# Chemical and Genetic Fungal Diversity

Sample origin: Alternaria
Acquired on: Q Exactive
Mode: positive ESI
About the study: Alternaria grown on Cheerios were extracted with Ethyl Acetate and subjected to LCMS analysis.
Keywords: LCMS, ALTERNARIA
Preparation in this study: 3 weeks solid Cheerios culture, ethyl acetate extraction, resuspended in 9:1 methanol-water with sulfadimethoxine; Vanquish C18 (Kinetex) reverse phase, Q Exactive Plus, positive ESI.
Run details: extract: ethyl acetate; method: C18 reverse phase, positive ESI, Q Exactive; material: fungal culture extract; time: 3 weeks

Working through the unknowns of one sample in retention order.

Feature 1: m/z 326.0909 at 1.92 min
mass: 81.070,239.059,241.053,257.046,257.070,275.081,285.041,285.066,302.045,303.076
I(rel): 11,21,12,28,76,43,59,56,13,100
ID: Likely metal adduct ion. Estimated probability 0.55.

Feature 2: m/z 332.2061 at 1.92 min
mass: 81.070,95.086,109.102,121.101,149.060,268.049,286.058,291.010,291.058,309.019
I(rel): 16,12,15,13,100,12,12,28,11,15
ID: Ion formula probably C16H30NO6+. This scan alone may not settle the call. Estimated probability 0.80.
Peaks: 149.060 = C9H9O2+ loss of C7H21NO4; 109.102 = C8H13+; 95.086 = C7H11+; 81.070 = C6H9+

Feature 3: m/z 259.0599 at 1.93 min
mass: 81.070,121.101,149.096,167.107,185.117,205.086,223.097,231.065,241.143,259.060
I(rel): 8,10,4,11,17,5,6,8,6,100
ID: The ion is C14H11O5+. This scan alone may not settle the call.

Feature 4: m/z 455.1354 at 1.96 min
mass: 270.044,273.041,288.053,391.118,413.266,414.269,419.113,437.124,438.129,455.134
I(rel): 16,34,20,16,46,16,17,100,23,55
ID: Mass differences fit H2O to 437.124. No confident formula. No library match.

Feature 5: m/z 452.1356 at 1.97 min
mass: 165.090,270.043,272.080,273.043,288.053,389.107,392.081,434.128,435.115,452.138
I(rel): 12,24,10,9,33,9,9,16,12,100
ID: No confident formula. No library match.

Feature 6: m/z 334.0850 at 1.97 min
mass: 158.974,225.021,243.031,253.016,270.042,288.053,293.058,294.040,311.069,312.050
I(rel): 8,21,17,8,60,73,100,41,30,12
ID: No confident formula. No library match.

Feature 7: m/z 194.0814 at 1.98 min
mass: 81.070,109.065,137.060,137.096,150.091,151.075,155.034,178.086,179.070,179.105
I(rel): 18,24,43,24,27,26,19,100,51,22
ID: The ion is C10H12NO3+. This scan alone may not settle the call.

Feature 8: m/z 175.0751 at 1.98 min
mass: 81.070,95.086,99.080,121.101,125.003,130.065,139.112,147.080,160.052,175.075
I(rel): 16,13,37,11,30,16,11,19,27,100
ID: Mass differences fit CO to 147.080. Low-mass fragments fit 130.065 C9H8N+, 99.080 C6H11O+, 95.086 C7H11+, 81.070 C6H9+. Possible markers: 130.065 (indole methylene). No confident formula. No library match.
